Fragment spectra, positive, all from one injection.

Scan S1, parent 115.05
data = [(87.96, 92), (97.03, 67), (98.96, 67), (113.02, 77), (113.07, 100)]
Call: Ion formula probably C4H7N2O2+. Retention 1.4 min.

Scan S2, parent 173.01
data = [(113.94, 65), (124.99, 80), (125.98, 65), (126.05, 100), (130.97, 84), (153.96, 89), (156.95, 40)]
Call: Reads as inorganic or metal-containing ion. (p = 0.65). Retention 5.8 min.

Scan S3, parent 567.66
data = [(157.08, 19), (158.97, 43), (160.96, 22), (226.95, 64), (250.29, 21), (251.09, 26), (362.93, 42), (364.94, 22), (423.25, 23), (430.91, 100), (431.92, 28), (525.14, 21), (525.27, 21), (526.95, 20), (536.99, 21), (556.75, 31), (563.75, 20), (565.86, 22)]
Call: Reads as inorganic or metal-containing ion. (p = 0.65). Retention 9.1 min.

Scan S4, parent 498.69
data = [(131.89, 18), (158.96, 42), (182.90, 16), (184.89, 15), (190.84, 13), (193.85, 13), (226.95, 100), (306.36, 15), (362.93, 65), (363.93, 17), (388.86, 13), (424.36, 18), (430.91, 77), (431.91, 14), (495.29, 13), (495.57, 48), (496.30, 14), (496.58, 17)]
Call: Reads as inorganic or metal-containing ion. (p = 0.65). Retention 9.7 min.

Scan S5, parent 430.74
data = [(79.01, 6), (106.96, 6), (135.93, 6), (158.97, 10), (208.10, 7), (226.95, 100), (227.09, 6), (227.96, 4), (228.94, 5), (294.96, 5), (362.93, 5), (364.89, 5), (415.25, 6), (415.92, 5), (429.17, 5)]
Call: Reads as inorganic or metal-containing ion. (p = 0.65). Retention 9.8 min.

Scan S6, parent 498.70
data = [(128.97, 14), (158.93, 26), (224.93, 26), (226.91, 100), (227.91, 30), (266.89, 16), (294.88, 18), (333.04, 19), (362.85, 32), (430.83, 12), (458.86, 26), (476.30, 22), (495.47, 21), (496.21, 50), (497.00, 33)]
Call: Reads as inorganic or metal-containing ion. (p = 0.65). Retention 10.2 min.

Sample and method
Organism or sample type: Homo sapiens
Acquired on: maXis
Study design: Skin swabs from many body sites of two healthy volunteers were analysed by LC-MS/MS to map the molecular composition of the skin surface in 3D. Beauty products used by the subjects and blanks are also included.
Run details: material: skin swab; extract: ethanol-water (1:1); method: electrospray ionization (positive), C18 reverse phase, maXis Impact; clinical group: healthy
Data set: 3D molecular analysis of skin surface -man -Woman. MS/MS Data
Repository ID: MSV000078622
